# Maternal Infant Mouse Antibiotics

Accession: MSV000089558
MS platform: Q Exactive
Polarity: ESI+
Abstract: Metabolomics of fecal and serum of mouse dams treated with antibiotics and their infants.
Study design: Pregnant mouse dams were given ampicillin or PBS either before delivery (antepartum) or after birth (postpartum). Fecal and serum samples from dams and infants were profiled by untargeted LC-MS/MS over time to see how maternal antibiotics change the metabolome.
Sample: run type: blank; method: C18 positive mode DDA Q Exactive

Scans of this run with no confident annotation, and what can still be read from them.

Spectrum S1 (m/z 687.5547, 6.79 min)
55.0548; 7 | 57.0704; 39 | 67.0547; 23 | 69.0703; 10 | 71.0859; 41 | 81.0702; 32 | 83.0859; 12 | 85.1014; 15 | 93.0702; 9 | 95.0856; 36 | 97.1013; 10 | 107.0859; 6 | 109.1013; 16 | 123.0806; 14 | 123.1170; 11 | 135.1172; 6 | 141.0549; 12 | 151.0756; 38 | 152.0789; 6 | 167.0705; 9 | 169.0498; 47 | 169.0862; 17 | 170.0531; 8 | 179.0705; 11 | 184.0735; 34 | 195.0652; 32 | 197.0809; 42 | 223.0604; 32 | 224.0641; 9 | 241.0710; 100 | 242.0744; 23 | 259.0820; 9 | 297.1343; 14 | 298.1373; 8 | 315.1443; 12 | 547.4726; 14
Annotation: Fragments with one fitting formula: 141.0549 C7H9O3+, 135.1172 C10H15+, 123.1170 C9H15+, 123.0806 C8H11O+, 109.1013 C8H13+, 107.0859 C8H11+, 97.1013 C7H13+, 95.0856 C7H11+, 93.0702 C7H9+, 85.1014 C6H13+, 83.0859 C6H11+, 81.0702 C6H9+, 71.0859 C5H11+, 69.0703 C5H9+, 67.0547 C5H7+, 57.0704 C4H9+, 55.0548 C4H7+.

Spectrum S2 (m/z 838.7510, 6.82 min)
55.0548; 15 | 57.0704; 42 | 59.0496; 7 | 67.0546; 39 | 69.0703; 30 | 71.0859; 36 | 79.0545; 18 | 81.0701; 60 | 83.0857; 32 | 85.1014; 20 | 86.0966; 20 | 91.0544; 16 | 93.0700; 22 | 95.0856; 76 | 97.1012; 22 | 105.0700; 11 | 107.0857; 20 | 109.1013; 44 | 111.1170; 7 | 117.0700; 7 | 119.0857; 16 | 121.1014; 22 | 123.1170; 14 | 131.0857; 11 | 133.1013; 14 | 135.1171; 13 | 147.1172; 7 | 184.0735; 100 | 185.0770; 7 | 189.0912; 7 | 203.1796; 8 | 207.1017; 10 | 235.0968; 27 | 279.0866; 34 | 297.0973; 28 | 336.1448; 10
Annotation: Fragments with one fitting formula: 147.1172 C11H15+, 135.1171 C10H15+, 133.1013 C10H13+, 131.0857 C10H11+, 123.1170 C9H15+, 121.1014 C9H13+, 119.0857 C9H11+, 117.0700 C9H9+, 111.1170 C8H15+, 109.1013 C8H13+, 107.0857 C8H11+, 105.0700 C8H9+, 97.1012 C7H13+, 95.0856 C7H11+, 93.0700 C7H9+, 91.0544 C7H7+, 86.0966 C5H12N+, 85.1014 C6H13+, 83.0857 C6H11+, 81.0701 C6H9+, 79.0545 C6H7+, 71.0859 C5H11+, 69.0703 C5H9+, 67.0546 C5H7+, 59.0496 C3H7O+, 57.0704 C4H9+, 55.0548 C4H7+.

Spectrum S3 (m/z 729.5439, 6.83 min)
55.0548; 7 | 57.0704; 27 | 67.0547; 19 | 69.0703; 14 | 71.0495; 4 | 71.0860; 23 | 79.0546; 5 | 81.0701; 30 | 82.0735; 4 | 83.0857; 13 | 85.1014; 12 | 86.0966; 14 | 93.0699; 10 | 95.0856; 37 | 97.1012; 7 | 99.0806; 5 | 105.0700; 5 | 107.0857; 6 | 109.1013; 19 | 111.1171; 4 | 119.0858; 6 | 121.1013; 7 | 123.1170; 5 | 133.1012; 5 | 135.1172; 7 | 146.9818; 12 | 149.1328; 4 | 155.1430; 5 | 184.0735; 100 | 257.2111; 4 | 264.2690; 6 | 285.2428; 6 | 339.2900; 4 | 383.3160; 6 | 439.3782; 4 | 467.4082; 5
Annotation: Fragments with one fitting formula: 135.1172 C10H15+, 121.1013 C9H13+, 119.0858 C9H11+, 109.1013 C8H13+, 107.0857 C8H11+, 99.0806 C6H11O+, 97.1012 C7H13+, 95.0856 C7H11+, 93.0699 C7H9+, 86.0966 C5H12N+, 85.1014 C6H13+, 83.0857 C6H11+, 81.0701 C6H9+, 79.0546 C6H7+, 71.0860 C5H11+, 69.0703 C5H9+, 67.0547 C5H7+, 57.0704 C4H9+, 55.0548 C4H7+. Ranked ion formulas (unconfirmed): C43H73N2O7+ (96% of fragment height).

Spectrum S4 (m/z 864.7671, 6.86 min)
55.0548; 29 <C4H7+> | 57.0704; 52 <C4H9+> | 67.0546; 61 <C5H7+> | 69.0703; 43 <C5H9+> | 71.0860; 32 <C5H11+> | 79.0545; 26 <C6H7+> | 81.0701; 96 <C6H9+> | 83.0858; 56 <C6H11+> | 85.0650; 7 <C5H9O+> | 85.1013; 28 <C6H13+> | 89.0598; 9 | 91.0543; 17 <C7H7+> | 93.0700; 29 <C7H9+> | 95.0857; 100 <C7H11+> | 97.1013; 31 <C7H13+> | 105.0700; 9 <C8H9+> | 107.0857; 19 <C8H11+> | 109.1013; 51 <C8H13+> | 111.1172; 10 <C8H15+> | 117.0701; 14 <C9H9+> | 119.0856; 11 <C9H11+> | 121.1014; 25 <C9H13+> | 123.1170; 22 <C9H15+> | 131.0860; 9 <C10H11+> | 133.1015; 11 <C10H13+> | 135.1171; 27 <C10H15+> | 137.1329; 9 <C10H17+> | 147.1173; 8 <C11H15+> | 149.1328; 13 <C11H17+> | 159.1169; 9 <C12H15+> | 161.1330; 7 <C12H17+> | 163.1482; 8 <C12H19+> | 184.0734; 22 <C9H12O4+•> | 313.2731; 10 <C19H37O3+> | 339.2897; 7 <C21H39O3+> | 549.4897; 7 <C35H65O4+>
Annotation: Tentative composition C53H102NO7+.

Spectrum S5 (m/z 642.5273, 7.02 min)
55.0549; 13 <C4H7+> | 57.0705; 92 <C4H9+> | 67.0547; 47 <C5H7+> | 69.0704; 36 <C5H9+> | 71.0496; 16 <C4H7O+> | 71.0859; 69 <C5H11+> | 79.0545; 15 <C6H7+> | 81.0702; 99 <C6H9+> | 83.0858; 33 <C6H11+> | 85.1014; 44 <C6H13+> | 93.0700; 18 <C7H9+> | 95.0856; 100 <C7H11+> | 97.0649; 10 <C6H9O+> | 97.1014; 28 <C7H13+> | 107.0857; 19 <C8H11+> | 109.1013; 54 <C8H13+> | 121.1013; 11 <C9H13+> | 123.1170; 52 <C9H15+> | 135.1172; 32 <C10H15+> | 137.1327; 16 <C10H17+> | 153.1282; 9 <C10H17O+> | 155.1434; 11 <C10H19O+> | 169.1590; 12 <C11H21O+> | 227.1646; 18 <C13H23O3+> | 229.1802; 23 <C13H25O3+> | 257.2120; 10 <C15H29O3+> | 355.2852; 15 <C21H39O4+> | 381.3006; 9 <C23H41O4+> | 383.3165; 40 <C23H43O4+> | 397.2942; 11 <C23H41O5+> | 409.3317; 27 <C25H45O4+> | 411.3482; 42 <C25H47O4+> | 435.3474; 9 | 437.3633; 30 <C27H49O4+> | 439.3779; 20 <C27H51O4+> | 465.3936; 10 <C29H53O4+>
Annotation: Tentative composition C37H72NO7+.

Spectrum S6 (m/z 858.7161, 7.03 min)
55.0548; 23 <C4H7+> | 57.0341; 12 <C3H5O+> | 57.0705; 42 <C4H9+> | 59.0497; 21 <C3H7O+> | 67.0547; 65 <C5H7+> | 68.0581; 13 | 69.0704; 49 <C5H9+> | 71.0859; 41 <C5H11+> | 79.0545; 29 <C6H7+> | 81.0702; 98 <C6H9+> | 83.0858; 33 <C6H11+> | 85.1014; 21 <C6H13+> | 89.0599; 21 | 91.0543; 18 <C7H7+> | 93.0701; 41 <C7H9+> | 95.0856; 100 <C7H11+> | 97.1014; 19 <C7H13+> | 105.0701; 21 <C8H9+> | 107.0856; 22 <C8H11+> | 109.1014; 60 <C8H13+> | 111.1170; 11 <C8H15+> | 119.0859; 16 <C9H11+> | 121.1014; 36 <C9H13+> | 123.1170; 29 <C9H15+> | 131.0858; 12 <C10H11+> | 133.1015; 17 <C10H13+> | 135.1172; 23 <C10H15+> | 137.1327; 12 <C10H17+> | 147.1169; 17 <C11H15+> | 149.1325; 14 <C11H17+> | 161.1329; 13 <C12H17+> | 181.0829; 8 | 184.0737; 26 <C9H12O4+•> | 257.2104; 19 <C15H29O3+> | 263.2379; 13 <C18H31O+> | 541.2382; 8
Annotation: Tentative composition C53H96NO7+. Another ion of the same compound would help confirm this. Confidence 0.67.

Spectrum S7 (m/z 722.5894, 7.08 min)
55.0548; 15 <C4H7+> | 57.0340; 10 <C3H5O+> | 57.0704; 51 <C4H9+> | 67.0546; 49 <C5H7+> | 69.0703; 33 <C5H9+> | 71.0495; 10 <C4H7O+> | 71.0859; 42 <C5H11+> | 79.0545; 25 <C6H7+> | 81.0701; 84 <C6H9+> | 83.0858; 28 <C6H11+> | 85.1013; 24 <C6H13+> | 91.0543; 14 <C7H7+> | 93.0700; 33 <C7H9+> | 95.0856; 100 <C7H11+> | 97.0649; 12 <C6H9O+> | 97.1012; 16 <C7H13+> | 105.0700; 12 <C8H9+> | 107.0857; 27 <C8H11+> | 109.1014; 48 <C8H13+> | 119.0859; 18 <C9H11+> | 121.1014; 25 <C9H13+> | 123.1169; 16 <C9H15+> | 133.1014; 16 <C10H13+> | 135.1170; 25 <C10H15+> | 141.1277; 22 <C9H17O+> | 147.1170; 12 <C11H15+> | 155.1433; 11 <C10H19O+> | 161.1326; 11 <C12H17+> | 169.1222; 12 <C10H17O2+> | 184.0735; 26 <C9H12O4+•> | 266.2848; 13 <C18H36N+> | 361.2743; 23 <C23H37O3+> | 364.2611; 17 <C22H36O4+•> | 383.3163; 10 <C23H43O4+> | 411.3472; 40 <C25H47O4+> | 425.3263; 9 <C25H45O5+>
Annotation: Tentative composition C43H80NO7+. Confidence 0.51.

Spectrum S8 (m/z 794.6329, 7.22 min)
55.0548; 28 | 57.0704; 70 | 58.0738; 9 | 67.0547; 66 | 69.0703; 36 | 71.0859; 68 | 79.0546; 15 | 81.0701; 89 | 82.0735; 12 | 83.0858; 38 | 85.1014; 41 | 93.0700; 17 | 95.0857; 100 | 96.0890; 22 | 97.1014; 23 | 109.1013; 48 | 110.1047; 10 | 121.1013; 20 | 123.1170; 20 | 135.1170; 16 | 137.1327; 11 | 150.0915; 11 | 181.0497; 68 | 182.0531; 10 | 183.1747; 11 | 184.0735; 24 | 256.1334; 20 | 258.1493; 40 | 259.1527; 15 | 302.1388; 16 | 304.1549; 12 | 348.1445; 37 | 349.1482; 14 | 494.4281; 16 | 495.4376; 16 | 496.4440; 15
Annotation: Fragments with one fitting formula: 150.0915 C9H12NO+, 137.1327 C10H17+, 135.1170 C10H15+, 123.1170 C9H15+, 121.1013 C9H13+, 109.1013 C8H13+, 97.1014 C7H13+, 95.0857 C7H11+, 93.0700 C7H9+, 85.1014 C6H13+, 83.0858 C6H11+, 81.0701 C6H9+, 79.0546 C6H7+, 71.0859 C5H11+, 69.0703 C5H9+, 67.0547 C5H7+, 57.0704 C4H9+, 55.0548 C4H7+.

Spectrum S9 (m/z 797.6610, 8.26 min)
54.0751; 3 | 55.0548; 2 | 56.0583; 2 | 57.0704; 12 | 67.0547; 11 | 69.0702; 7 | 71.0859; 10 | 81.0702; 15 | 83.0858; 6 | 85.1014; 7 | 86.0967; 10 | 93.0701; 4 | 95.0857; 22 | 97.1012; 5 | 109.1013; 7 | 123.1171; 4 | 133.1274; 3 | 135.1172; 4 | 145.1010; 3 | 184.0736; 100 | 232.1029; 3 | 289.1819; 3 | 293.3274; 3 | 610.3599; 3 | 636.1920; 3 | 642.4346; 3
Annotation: Fragments with one fitting formula: 109.1013 C8H13+, 95.0857 C7H11+, 86.0967 C5H12N+, 85.1014 C6H13+, 83.0858 C6H11+, 81.0702 C6H9+, 71.0859 C5H11+, 69.0702 C5H9+, 67.0547 C5H7+, 57.0704 C4H9+.
